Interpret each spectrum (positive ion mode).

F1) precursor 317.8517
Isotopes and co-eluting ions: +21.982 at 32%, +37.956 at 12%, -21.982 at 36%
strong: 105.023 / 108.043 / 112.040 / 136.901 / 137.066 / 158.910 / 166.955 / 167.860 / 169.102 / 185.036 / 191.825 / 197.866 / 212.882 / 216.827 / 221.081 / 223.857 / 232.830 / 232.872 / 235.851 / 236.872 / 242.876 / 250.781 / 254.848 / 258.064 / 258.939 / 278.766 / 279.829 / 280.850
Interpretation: Low-mass fragments fit 112.040 C5H6NO2+. Elutes at 1240 s. Collision energy 15.

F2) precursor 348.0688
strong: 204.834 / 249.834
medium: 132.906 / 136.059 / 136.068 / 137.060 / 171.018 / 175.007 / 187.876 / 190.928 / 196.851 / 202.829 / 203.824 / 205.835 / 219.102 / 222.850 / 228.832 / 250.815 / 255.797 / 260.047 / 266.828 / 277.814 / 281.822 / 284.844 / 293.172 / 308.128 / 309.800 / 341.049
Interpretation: Best ion formula, uncertain: C10H15N5O7P+. Some main peaks are unassigned, so the spectrum may be mixed. The spectrum may be mixed. Elutes at 1245 s. Collision energy 15.

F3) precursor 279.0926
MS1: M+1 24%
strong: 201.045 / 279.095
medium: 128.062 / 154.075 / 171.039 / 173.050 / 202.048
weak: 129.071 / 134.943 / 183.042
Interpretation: Ion formula C18H16OP+; adduct and structure open. A better scan would help confirm this. Elutes at 1256 s. Collision energy 15.

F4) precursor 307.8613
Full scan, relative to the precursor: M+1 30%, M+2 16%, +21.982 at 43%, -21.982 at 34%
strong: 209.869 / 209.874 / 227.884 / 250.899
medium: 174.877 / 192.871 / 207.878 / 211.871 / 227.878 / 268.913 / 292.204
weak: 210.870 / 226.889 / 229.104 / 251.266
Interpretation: Reads as inorganic or metal-containing ion. A better scan would help confirm this. Elutes at 1257 s. Collision energy 15.

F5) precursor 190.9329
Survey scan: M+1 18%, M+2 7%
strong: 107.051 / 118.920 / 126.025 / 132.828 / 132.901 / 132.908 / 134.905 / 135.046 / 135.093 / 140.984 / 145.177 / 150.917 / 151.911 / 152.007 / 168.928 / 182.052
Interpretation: Reads as inorganic or metal-containing ion. A better scan would help confirm this. Elutes at 1259 s. Collision energy 15.

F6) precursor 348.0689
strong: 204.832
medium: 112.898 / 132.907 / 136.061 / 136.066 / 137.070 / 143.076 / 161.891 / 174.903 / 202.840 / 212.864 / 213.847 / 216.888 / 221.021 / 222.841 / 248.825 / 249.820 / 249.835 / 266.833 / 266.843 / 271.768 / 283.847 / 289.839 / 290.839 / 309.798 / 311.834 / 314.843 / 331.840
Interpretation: Best ion formula, uncertain: C10H15N5O7P+. A better scan would help confirm this. Some main peaks are unassigned, so the spectrum may be mixed. The spectrum may be mixed. Elutes at 1266 s. Collision energy 15.

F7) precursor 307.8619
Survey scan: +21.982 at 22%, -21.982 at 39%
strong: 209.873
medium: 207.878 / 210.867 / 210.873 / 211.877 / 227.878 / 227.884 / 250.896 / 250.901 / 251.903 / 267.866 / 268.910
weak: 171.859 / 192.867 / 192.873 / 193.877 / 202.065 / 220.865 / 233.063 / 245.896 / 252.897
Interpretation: Reads as inorganic or metal-containing ion. A better scan would help confirm this. Elutes at 1277 s. Collision energy 15.

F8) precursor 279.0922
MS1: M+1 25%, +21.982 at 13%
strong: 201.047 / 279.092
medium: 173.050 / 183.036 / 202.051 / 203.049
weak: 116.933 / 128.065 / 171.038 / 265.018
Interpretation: [M+H]+ of C18H15OP; best candidate, uncertain: Triphenylphosphine oxide, O=P(c1ccccc1)(c1ccccc1)c1ccccc1. A better scan would help confirm this. Elutes at 1293 s. Collision energy 15.
Chance of each structure for C18H15OP [M+H]+: Triphenylphosphine oxide, O=P(c1ccccc1)(c1ccccc1)c1ccccc1: 0.69 | something else: 0.31
Annotated peaks: m/z 279.092 C18H16OP+ precursor | m/z 201.047 C12H10OP+

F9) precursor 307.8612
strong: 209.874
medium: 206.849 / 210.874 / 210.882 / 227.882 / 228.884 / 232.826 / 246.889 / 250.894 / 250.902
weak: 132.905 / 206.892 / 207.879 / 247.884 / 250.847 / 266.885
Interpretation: Reads as inorganic or metal-containing ion. A better scan would help confirm this. The spectrum may be mixed. Elutes at 1294 s. Collision energy 15.

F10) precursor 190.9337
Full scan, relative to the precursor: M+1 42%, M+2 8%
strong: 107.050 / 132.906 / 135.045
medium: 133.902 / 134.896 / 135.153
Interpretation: Reads as inorganic or metal-containing ion. Elutes at 1297 s. Collision energy 15.

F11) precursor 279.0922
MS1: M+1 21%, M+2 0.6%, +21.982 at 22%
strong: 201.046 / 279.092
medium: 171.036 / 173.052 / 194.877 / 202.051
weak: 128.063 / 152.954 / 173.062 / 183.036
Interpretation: [M+H]+ of C18H15OP; best candidate, uncertain: Triphenylphosphine oxide, O=P(c1ccccc1)(c1ccccc1)c1ccccc1. Class: Benzene and substituted derivatives. Elutes at 1312 s. Collision energy 15.
Chance of each structure for C18H15OP [M+H]+: Triphenylphosphine oxide, O=P(c1ccccc1)(c1ccccc1)c1ccccc1: 0.69 | something else: 0.31
Annotated peaks: m/z 279.092 C18H16OP+ precursor | m/z 201.046 C12H10OP+

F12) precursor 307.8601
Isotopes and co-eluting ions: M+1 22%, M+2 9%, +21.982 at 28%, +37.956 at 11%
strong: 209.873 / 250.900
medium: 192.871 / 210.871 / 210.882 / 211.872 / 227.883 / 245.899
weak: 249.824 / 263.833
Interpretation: Reads as inorganic or metal-containing ion. Elutes at 1313 s. Collision energy 15.

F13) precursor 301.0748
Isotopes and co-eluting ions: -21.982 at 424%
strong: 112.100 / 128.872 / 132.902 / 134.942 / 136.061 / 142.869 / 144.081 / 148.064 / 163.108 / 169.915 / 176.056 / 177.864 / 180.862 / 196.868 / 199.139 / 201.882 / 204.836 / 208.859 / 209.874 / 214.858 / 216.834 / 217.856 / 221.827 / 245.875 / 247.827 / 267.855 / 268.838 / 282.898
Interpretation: Best ion formula, uncertain: C18H15NaOP+. Another ion of the same compound would help confirm this. Some main peaks are unassigned, so the spectrum may be mixed. Elutes at 1321 s. Collision energy 15.

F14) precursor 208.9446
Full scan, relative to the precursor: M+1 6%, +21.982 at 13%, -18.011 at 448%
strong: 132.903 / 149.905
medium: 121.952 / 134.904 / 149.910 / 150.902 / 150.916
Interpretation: Reads as inorganic or metal-containing ion. Elutes at 1338 s. Collision energy 15.

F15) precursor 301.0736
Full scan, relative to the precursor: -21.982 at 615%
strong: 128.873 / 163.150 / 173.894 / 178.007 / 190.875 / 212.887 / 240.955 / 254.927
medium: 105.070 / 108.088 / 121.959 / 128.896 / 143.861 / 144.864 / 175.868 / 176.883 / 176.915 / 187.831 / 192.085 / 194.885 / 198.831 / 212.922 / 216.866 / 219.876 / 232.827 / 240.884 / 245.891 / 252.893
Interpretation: Ion formula C18H15NaOP+; adduct and structure open. Another ion of the same compound would help confirm this. Some main peaks are unassigned, so the spectrum may be mixed. Elutes at 1340 s. Collision energy 15.

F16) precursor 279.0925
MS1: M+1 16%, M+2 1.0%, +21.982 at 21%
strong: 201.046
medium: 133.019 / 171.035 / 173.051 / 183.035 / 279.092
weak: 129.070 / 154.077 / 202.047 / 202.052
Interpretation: [M+H]+ of C18H15OP; best candidate, uncertain: Triphenylphosphine oxide, O=P(c1ccccc1)(c1ccccc1)c1ccccc1. A better scan would help confirm this. Elutes at 1348 s. Collision energy 15.
Chance of each structure for C18H15OP [M+H]+: Triphenylphosphine oxide, O=P(c1ccccc1)(c1ccccc1)c1ccccc1: 0.69 | something else: 0.31
Annotated peaks: m/z 279.092 C18H16OP+ precursor | m/z 201.046 C12H10OP+

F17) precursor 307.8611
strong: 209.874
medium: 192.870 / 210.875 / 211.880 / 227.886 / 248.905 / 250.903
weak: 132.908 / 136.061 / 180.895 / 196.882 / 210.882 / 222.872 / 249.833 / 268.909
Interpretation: Reads as inorganic or metal-containing ion. The spectrum may be mixed. Elutes at 1350 s. Collision energy 15.

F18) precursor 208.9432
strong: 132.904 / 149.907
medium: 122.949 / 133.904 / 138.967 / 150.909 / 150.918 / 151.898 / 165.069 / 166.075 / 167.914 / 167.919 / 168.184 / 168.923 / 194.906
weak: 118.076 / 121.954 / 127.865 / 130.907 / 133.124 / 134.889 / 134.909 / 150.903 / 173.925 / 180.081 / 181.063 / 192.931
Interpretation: Reads as inorganic or metal-containing ion. The spectrum may be mixed. Elutes at 1353 s. Collision energy 15.

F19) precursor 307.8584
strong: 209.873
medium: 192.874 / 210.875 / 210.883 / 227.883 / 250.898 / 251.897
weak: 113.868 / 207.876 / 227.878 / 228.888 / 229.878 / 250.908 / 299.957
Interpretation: Reads as inorganic or metal-containing ion. The spectrum may be mixed. Elutes at 1369 s. Collision energy 15.

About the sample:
Acquired on: Waters SYNAPT G2-S
